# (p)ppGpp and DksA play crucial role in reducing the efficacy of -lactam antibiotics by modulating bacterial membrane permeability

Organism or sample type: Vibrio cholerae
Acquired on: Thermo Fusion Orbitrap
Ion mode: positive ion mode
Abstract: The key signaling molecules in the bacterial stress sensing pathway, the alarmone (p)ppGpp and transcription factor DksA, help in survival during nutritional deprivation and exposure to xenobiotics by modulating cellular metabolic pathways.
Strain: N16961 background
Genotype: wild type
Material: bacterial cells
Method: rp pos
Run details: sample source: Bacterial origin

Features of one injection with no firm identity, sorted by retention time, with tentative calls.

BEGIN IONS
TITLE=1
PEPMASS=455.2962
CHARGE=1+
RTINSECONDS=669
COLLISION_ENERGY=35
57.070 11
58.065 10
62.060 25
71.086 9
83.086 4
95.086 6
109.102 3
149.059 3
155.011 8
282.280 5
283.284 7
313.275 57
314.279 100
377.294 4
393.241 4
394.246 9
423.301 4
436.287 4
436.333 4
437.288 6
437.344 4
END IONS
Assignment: Ion formula C21H45NO7P+; adduct and structure open. Class: Glycerophospholipids. The selected precursor is its M+1 isotope peak.

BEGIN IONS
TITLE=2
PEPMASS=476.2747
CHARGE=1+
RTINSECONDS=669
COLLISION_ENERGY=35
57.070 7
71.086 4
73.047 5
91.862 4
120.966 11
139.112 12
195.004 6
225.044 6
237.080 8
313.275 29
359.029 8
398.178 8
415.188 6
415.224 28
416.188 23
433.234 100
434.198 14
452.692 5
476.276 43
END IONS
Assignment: Probably LPE 16:0, C21H44NO7P, as [M+Na]+.
Annotated peaks: 476.276: precursor | 433.234: C19H39NaO7P+ loss of C2H5N | 415.224: C19H37NaO6P+ loss of C2H7NO | 313.275: C19H37O3+ | 195.004: C3H9NaO6P+ | 139.112: C9H15O+ | 71.086: C5H11+ | 57.070: C4H9+

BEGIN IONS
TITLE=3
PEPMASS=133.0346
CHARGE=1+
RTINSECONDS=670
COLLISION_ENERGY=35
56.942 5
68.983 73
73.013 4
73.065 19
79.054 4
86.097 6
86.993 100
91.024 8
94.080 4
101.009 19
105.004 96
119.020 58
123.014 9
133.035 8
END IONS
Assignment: Likely magnesium adduct ion: MgC3H9O4+.

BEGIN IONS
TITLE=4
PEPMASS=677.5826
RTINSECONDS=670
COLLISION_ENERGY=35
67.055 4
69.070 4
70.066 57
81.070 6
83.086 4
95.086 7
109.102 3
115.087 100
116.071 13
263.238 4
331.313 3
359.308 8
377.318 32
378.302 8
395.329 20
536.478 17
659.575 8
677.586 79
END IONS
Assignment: Tentatively CCCC=CCC=CCCCCCCCC(=O)OC(CCCCCCCCCCC)CCCCCCCC(=O)NC(CCCN)C(=O)O or a related isomer (C41H76N2O5, [M+H]+).
Annotated peaks: 677.586: precursor | 659.575: C41H75N2O4+ loss of H2O | 395.329: C23H43N2O3+ | 378.302: C23H40NO3+ | 377.318: C23H41N2O2+ | 359.308: C23H39N2O+ | 116.071: C5H10NO2+ | 115.087: C5H11N2O+ | 95.086: C7H11+ | 83.086: C6H11+ | 81.070: C6H9+ | 70.066: C4H8N+ | 69.070: C5H9+

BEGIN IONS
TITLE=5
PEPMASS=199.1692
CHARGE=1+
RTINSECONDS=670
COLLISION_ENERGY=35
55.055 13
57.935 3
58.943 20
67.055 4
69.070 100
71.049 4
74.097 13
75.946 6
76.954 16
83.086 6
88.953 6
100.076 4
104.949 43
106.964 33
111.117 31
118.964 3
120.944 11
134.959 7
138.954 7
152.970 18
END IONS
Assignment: Ion formula C12H23O2+; adduct and structure open. Much of the strong signal is not assigned to this ion.

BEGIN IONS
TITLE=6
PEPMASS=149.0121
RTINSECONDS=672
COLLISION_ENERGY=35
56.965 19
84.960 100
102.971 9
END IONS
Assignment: Likely calcium adduct ion: CaC3H9O4+.

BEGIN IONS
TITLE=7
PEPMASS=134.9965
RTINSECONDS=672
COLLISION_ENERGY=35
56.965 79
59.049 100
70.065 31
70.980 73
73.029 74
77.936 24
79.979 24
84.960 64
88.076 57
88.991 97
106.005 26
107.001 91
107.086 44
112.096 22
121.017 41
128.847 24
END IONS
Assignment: Reads as metal adduct ion.

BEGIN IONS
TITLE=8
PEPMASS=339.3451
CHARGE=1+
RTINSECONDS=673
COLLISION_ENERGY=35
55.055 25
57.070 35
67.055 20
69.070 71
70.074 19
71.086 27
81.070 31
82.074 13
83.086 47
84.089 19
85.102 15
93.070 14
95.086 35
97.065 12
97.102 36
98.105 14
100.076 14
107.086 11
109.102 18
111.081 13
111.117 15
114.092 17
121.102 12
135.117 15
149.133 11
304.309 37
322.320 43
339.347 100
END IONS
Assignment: Tentatively the lipid FA 22:1 amide (C22H43NO, [M+H]+). The selected precursor is its M+1 isotope peak.

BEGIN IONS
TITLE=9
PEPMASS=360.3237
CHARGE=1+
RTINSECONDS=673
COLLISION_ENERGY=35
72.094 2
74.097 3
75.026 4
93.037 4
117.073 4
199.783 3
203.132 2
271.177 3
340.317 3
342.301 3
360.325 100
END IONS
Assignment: Ion formula C22H43NNaO+; adduct and structure open. This ion alone may not settle the call.

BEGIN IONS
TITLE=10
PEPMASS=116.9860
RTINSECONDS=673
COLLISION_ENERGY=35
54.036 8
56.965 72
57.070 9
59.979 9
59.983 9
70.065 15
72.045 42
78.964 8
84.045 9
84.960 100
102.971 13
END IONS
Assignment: Reads as inorganic or metal-containing ion. A better scan would help confirm this.

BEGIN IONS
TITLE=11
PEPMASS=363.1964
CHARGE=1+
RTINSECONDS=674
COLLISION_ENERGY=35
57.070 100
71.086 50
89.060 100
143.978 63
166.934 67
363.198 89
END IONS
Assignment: Tentatively 4-tridecylbenzenesulfonic acid, CCCCCCCCCCCCCc1ccc(S(=O)(=O)O)cc1 or a related isomer (C19H32O3S, [M+Na]+).
Chance of each structure for C19H32O3S [M+Na]+: 0.55 4-tridecylbenzenesulfonic acid, CCCCCCCCCCCCCc1ccc(S(=O)(=O)O)cc1 | 0.45 not listed
Annotated peaks: 363.198: precursor | 71.086: C5H11+ | 57.070: C4H9+

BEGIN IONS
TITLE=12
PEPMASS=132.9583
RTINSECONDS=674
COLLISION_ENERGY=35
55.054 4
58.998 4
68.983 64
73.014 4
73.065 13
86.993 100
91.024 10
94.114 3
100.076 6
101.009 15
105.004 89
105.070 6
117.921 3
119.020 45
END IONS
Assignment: No confident match or formula. The spectrum may be mixed.

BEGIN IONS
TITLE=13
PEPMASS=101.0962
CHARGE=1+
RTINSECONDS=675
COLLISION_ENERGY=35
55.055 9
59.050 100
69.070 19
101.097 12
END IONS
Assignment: [M+H]+ of C6H12O; best candidate, uncertain: Methyl isobutyl ketone, CC(=O)CC(C)C. Class: Organooxygen compounds.
Chance of each structure for C6H12O [M+H]+: 0.67 Methyl isobutyl ketone, CC(=O)CC(C)C | 0.33 not listed
Annotated peaks: 101.097: precursor | 69.070: C5H9+ loss of CH4O | 59.050: C3H7O+ loss of C3H6 | 55.055: C4H7+ loss of C2H6O

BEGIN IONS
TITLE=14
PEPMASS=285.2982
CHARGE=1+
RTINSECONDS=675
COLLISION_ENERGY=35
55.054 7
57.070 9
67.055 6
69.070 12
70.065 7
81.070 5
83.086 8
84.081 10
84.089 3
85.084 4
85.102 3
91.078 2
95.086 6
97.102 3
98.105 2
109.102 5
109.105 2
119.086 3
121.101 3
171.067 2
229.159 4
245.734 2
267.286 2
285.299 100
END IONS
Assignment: Ion formula C18H38NO+; adduct and structure open. The selected precursor is its M+1 isotope peak.

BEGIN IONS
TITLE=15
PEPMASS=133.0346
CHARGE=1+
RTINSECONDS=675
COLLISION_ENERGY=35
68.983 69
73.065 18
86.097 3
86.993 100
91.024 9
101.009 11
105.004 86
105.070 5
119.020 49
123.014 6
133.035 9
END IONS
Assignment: Likely magnesium adduct ion: MgC3H9O4+.
